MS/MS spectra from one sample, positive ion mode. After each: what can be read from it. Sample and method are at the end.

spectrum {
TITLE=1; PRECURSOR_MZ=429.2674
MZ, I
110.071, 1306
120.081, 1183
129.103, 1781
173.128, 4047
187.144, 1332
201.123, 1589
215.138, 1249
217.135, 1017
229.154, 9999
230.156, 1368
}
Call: C20H37N4O6+; most likely C20H36N4O6 as [M+H]+. No structure assigned. A better scan would help confirm this. Estimated probability 0.73. Eluted at 3.2 min.
Fragment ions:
- m/z 110.071 C5H8N3+
- m/z 173.128 C8H17N2O2+
- m/z 187.144 C9H19N2O2+
- m/z 201.123 C9H17N2O3+
- m/z 215.138 C10H19N2O3+
- m/z 217.135 C13H17N2O+
- m/z 229.154 C11H21N2O3+

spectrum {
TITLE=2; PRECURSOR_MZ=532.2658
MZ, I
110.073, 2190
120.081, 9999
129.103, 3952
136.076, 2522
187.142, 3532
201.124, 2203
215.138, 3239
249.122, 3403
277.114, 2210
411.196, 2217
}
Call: Not annotated. Eluted at 3.2 min.

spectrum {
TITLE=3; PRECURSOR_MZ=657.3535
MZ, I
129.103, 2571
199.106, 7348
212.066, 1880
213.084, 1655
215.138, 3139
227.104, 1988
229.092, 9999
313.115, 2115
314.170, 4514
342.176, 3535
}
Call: No confident match or formula. Eluted at 3.3 min.

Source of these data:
Species: Mus musculus
Acquired on: maXis
Preparation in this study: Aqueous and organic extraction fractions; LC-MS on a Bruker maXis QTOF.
Extract: aqueous
Dataset: Mouse dataset
